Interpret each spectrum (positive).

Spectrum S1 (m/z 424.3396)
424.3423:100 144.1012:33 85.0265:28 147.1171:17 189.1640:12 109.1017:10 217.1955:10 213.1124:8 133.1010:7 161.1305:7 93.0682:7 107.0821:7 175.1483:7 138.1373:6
Composition C25H46NO4+; not identified further. Retention time: 6.1 min.

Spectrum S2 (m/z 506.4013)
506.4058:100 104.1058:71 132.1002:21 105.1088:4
Low-mass fragments fit 104.1058 C5H14NO+. Formula candidates: C27H56NO7+ (score 0.46, explains 65%). Retention time: 6.2 min.

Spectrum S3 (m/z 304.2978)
212.2362:100[C14H30N+ (C7H8 lost)] 304.2974:42[C21H38N+ precursor] 91.0514:39 190.9637:16 213.2395:12 184.0751:10 246.9895:8 136.9306:8 256.0219:6 228.9790:6 194.9516:6 302.3093:6 172.9537:5 92.0386:5
Ion formula probably C21H38N+. A better scan would help confirm this. Retention time: 5.7 min.

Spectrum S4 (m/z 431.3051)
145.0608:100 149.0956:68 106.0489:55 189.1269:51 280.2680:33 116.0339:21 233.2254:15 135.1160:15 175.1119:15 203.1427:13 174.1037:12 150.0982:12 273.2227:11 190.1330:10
Low-mass fragments fit 149.0956 C10H13O+, 135.1160 C10H15+, 116.0339 C4H6NO3+, 106.0489 C3H8NO3+. Retention time: 5.8 min.

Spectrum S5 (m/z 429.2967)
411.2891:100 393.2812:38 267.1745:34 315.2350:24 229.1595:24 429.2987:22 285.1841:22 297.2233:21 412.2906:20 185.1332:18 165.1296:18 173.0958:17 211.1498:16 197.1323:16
Composition C27H41O4+; not identified further. A better scan would help confirm this. Retention time: 6.1 min.

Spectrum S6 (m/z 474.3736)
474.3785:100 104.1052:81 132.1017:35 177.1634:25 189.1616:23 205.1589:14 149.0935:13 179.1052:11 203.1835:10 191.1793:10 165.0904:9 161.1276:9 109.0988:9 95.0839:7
Low-mass fragments fit 132.1017 C6H14NO2+. Retention time: 6.3 min.

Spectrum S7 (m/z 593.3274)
301.1544:100[C17H21N2O3+] 180.1014:39[C10H14NO2+] 302.1562:19 308.1265:16[C19H18NO3+] 181.1044:5 273.1632:3
[M+H]+ of C33H44N4O6; best candidate, uncertain: Urobilinogen, CCC1=C(C)C(Cc2[nH]c(Cc3[nH]c(CC4NC(=O)C(C)=C4CC)c(C)c3CCC(=O)O)c(CCC(=O)O)c2C)NC1=O. Class: Tetrapyrroles and derivatives. Retention time: 6.1 min.
Possible structures for C33H44N4O6 [M+H]+ (probability): Urobilinogen, CCC1=C(C)C(Cc2[nH]c(Cc3[nH]c(CC4NC(=O)C(C)=C4CC)c(C)c3CCC(=O)O)c(CCC(=O)O)c2C)NC1=O (0.60) | none of these (0.40)

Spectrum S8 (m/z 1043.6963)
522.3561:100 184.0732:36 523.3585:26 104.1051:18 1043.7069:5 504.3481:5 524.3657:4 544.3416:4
Composition C52H105N2O14P2+; not identified further. Much of the strong signal is not assigned to this ion. Retention time: 6.0 min.

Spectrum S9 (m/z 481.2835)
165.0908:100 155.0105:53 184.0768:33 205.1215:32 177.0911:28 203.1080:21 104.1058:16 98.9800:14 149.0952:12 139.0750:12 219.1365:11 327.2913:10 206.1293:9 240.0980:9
Low-mass fragments fit 165.0908 C10H13O2+, 104.1058 C5H14NO+. Retention time: 6.1 min.

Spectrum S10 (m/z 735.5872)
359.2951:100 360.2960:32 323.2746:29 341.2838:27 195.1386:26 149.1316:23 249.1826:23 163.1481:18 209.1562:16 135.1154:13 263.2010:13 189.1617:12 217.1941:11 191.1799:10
Composition C48H79O5+; not identified further. Another ion of the same compound would help confirm this. Retention time: 6.7 min.

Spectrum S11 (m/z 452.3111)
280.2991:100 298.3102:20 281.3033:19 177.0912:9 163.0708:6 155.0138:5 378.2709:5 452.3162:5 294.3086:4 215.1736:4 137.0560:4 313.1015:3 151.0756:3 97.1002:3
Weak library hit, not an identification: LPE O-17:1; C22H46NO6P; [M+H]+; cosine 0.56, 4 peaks. Retention time: 6.5 min.

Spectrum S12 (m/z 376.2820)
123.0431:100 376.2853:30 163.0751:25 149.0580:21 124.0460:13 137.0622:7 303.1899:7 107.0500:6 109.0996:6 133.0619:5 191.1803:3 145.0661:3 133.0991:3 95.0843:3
Formula candidates: C23H38NO3+ (score 0.41, explains 31%). Retention time: 5.9 min.

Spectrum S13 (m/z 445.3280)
151.0752:100[C9H11O2+] 191.1064:39[C12H15O2+] 205.1214:16[C13H17O2+] 165.0917:13 152.0802:11 192.1117:10 177.0918:9 123.0760:8 149.0948:5[C10H13O+] 159.1196:5 166.0952:5 355.2159:4 409.3108:4 163.0734:4
Ion formula probably C28H45O4+. This spectrum alone may not be enough to confirm it. Retention time: 6.2 min.

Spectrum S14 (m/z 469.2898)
155.0100:100[C3H8O5P+] 98.9822:26 327.2893:16[C20H39O3+] 229.0466:11[C6H14O7P+] 149.0945:8[C10H13O+] 189.1251:7 190.1284:6 156.0150:6 173.0199:4[C3H10O6P+] 327.2585:4 173.1280:4 204.1431:4 150.1046:4 184.0754:3
Tentatively the lipid LPG O-16:1 (C22H45O8P, [M+H]+). A better scan would help confirm this. Retention time: 6.0 min.

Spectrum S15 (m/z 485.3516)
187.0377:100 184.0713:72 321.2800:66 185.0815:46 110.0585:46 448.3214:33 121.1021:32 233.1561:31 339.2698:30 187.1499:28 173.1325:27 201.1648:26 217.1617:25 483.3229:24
Low-mass fragments fit 173.1325 C13H17+. Retention time: 6.1 min.

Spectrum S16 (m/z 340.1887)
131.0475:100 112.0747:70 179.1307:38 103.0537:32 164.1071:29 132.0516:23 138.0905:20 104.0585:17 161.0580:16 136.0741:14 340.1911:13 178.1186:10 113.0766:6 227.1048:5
Composition C21H26NO3+; not identified further. A better scan would help confirm this. Retention time: 5.8 min.

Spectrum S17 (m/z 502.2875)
459.2484:100[C21H41NaO7P+ (C2H5N lost)] 499.3759:44 339.2885:42[C21H39O3+] 500.3734:33 337.2695:25[C19H38NaO3+] 195.0042:25 460.2547:20 441.2387:18 340.2888:15 202.0183:15 416.3257:12 475.2126:11 499.3319:10 379.2778:10
Tentatively the lipid LPE 18:1 (C23H46NO7P, [M+Na]+). Retention time: 5.9 min.

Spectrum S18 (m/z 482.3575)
184.0730:100[C5H15NO4P+] 104.1061:80[C5H14NO+] 124.9994:27[C2H6O4P+] 482.3611:24[C24H53NO6P+ precursor] 165.0922:14 86.0954:5[C5H12N+] 185.0733:4 339.2902:4
Probably LPC O-16:0, C24H52NO6P, as [M+H]+. Retention time: 6.0 min.

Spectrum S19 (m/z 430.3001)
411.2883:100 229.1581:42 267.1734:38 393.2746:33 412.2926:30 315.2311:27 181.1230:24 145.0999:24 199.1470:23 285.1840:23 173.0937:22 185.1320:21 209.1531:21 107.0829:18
C27H41O4+; most likely C27H40O4 as [M+H]+. No structure assigned. The selected precursor is its M+1 isotope peak. Retention time: 6.1 min.

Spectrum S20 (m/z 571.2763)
486.1903:100[C29H28NO6+ (C5H11N lost)] 192.1017:75[C11H14NO2+] 373.1071:65[C23H17O5+] 310.1446:63[C22H18N2+•] 338.1377:60[C20H20NO4+] 201.0559:53 336.1595:44[C21H22NO3+] 458.1966:40 487.1957:36 112.0746:35[C6H10NO+] 225.0529:32[C14H9O3+] 345.1106:30[C22H17O4+] 401.0990:30[C24H17O6+] 255.0653:23[C15H11O4+]
[M+H]+ of C34H38N2O6; a weak lead is O=C(C1C=CC(c2ccc3c(c2)OCO3)C(C=Cc2ccc3c(c2)OCO3)C1C(=O)N1CCCCC1)N1CCCCC1 or something close to it. Class: Benzodioxoles. Retention time: 6.1 min.
Possible structures for C34H38N2O6 [M+H]+ (probability): O=C(C1C=CC(c2ccc3c(c2)OCO3)C(C=Cc2ccc3c(c2)OCO3)C1C(=O)N1CCCCC1)N1CCCCC1 (0.15) | O=C(C1C=CC(c2ccc3c(c2)OCO3)C(C(=O)N2CCCCC2)C1C=Cc1ccc2c(c1)OCO2)N1CCCCC1 (0.13) | Pipercyclobutanamide A(rel), O=C(C=CC1C(C=Cc2ccc3c(c2)OCO3)C(C(=O)N2CCCCC2)C1c1ccc2c(c1)OCO2)N1CCCCC1 (0.05) | O=C(C=CC1C(c2ccc3c(c2)OCO3)C=CC(C(=O)N2CCCCC2)C1c1ccc2c(c1)OCO2)N1CCCCC1 (0.05) | O=C(C1C(C=Cc2ccc3c(c2)OCO3)C(C=Cc2ccc3c(c2)OCO3)C1C(=O)N1CCCCC1)N1CCCCC1 (0.03) | none of these (0.59)

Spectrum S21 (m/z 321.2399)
151.1111:100[C10H15O+] 152.1157:21 109.0613:21 123.0806:10[C8H11O+] 319.1909:5 161.1301:5 233.1525:5[C15H21O2+ (C5H12O lost)] 170.0978:5 179.0731:4 135.0801:4[C9H11O+] 201.0266:4
Ion formula probably C20H33O3+. This spectrum alone may not be enough to confirm it. Retention time: 5.9 min.
Possible structures for C20H32O3 [M+H]+ (probability): 12,15-Epoxy-13,14-dimethyloctadeca-12,14,16-trienoic acid, CC=Cc1oc(CCCCCCCCCCC(=O)O)c(C)c1C (0.28) | 6-Oxocativic acid, CC1=CC(=O)C2C(C)(C)CCCC2(C)C1CCC(C)CC(=O)O (0.04) | none of these (0.68)

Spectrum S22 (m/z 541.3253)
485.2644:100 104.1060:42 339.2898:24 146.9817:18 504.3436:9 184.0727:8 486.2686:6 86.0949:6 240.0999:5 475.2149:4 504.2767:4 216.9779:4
Precursor loses C4H8 to 485.2644. Low-mass fragments fit 104.1060 C5H14NO+. Retention time: 6.0 min.

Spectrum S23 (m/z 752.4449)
308.0913:100 179.0482:65 165.0905:35[C10H13O2+] 233.0594:21 162.0213:12[C5H8NO3S+] 309.0946:10 427.3520:6[C24H47N2O4+] 291.0669:5[C15H15O4S+] 166.0940:5 180.0505:4
C39H66N3O9S+; most likely C39H65N3O9S as [M+H]+. No structure assigned. Retention time: 5.8 min.

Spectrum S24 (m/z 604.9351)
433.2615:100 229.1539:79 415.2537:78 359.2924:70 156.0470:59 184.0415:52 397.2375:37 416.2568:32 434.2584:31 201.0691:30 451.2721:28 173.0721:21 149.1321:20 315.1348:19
Low-mass fragments fit 149.1321 C11H17+. Retention time: 6.7 min.

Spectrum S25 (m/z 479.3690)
165.0905:100[C10H13O2+] 205.1205:32[C13H17O2+] 149.0945:20[C10H13O+] 184.0724:19[C9H12O4+•] 155.0078:17 203.1067:17[C13H15O2+] 231.1355:16 104.1059:14 191.1063:12[C12H15O2+] 98.9827:12 189.0884:11 135.0805:11[C9H11O+] 177.0891:9 219.1378:8[C14H19O2+]
C29H51O5+; most likely C29H50O5 as [M+H]+. No structure assigned. Class: Prenol lipids. Retention time: 6.2 min.
Possible structures for C29H50O5 [M+H]+ (probability): Cc1c(C)c2c(c(C)c1O)CCC(C)(CCCC(C)CCCC(C)(O)CCC(O)C(C)(C)O)O2 (0.21) | Cc1c(C)c2c(c(C)c1O)CCC(C)(CCCC(CO)CCCC(CO)CCCC(C)CO)O2 (0.07) | CCC(O)C(O)CCC(C)(O)CCCC(C)CCCC1(C)CCc2c(C)c(O)c(C)c(C)c2O1 (0.06) | none of these (0.66)

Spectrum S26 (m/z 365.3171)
211.1469:100[C16H19+] 252.1853:59[C19H24+•] 171.1173:58 283.2403:53[C21H31+ (C6H10 lost)] 169.1013:36[C13H13+] 170.1057:36 184.1240:35[C14H16+•] 196.1222:35 253.1924:31 155.0829:31 210.1411:28 197.1314:26[C15H17+] 183.1148:26 145.1006:25[C11H13+]
Ion formula probably C27H41+. Retention time: 6.1 min.
Possible structures (probability): Cc1cc2c(c3c1C(C(C)CCCC(C)C)CC3)CCC1CC(O)CCC21C as [M+H-H2O]+ (0.09) | Cc1c2c(cc3c1CCC1(C)C3CCC1C(C)CCCC(C)C)C=CCC2 as [M+H]+ (0.05) | none of these (0.86)

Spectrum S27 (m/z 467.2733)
149.0957:100[C10H13O+] 189.1277:69 313.2726:38[C19H37O3+] 190.1333:15 175.1114:12[C12H15O+] 155.0082:11 203.1439:9 150.0994:8 98.9865:7 95.0833:6 314.2818:5 204.1473:5 121.0981:4 176.1194:3
C27H40NaO5+; most likely C27H40O5 as [M+Na]+. No structure assigned. Another ion of the same compound would help confirm this. Retention time: 5.7 min.

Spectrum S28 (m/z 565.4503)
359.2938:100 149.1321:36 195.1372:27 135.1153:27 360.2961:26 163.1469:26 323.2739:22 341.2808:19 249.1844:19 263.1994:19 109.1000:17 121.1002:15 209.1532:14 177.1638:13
Low-mass fragments fit 163.1469 C12H19+, 149.1321 C11H17+, 121.1002 C9H13+, 109.1000 C8H13+. Retention time: 6.7 min.

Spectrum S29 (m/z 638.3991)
134.0597:100[C8H8NO+] 152.0700:79[C8H10NO2+] 175.1487:8 205.1599:7 165.0906:6[C10H13O2+] 153.0744:6 135.0621:5 636.3836:4 635.3806:4 145.1007:4 91.0522:4 161.1313:4 424.3296:4 215.1497:3
[M+H]+ of C38H55NO7; a weak lead is CNc1ccccc1C(=O)OC1CC2(C)C(O)CC3(C)C(C(=O)CC4C5(C)CCC(O)C(C)(CO)C5CCC43C)C2CC1(C)C=O or something close to it. Class: Prenol lipids. Retention time: 5.8 min.
Possible structures for C38H55NO7 [M+H]+ (probability): CNc1ccccc1C(=O)OC1CC2(C)C(O)CC3(C)C(C(=O)CC4C5(C)CCC(O)C(C)(CO)C5CCC43C)C2CC1(C)C=O (0.26) | CNc1ccccc1C(=O)OC1CC2(C)C(O)CC3(C)C4(C)CCC5C(C)(CO)C(O)CCC5(C)C4CC4OC43C2CC1(C)C=O (0.18) | none of these (0.56)

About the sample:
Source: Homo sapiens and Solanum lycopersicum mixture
Instrument: maXis
Material: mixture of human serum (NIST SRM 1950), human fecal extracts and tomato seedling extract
Extract: 70/30 methanol/water, SPE Oasis HLB
Serum percent: 50
Data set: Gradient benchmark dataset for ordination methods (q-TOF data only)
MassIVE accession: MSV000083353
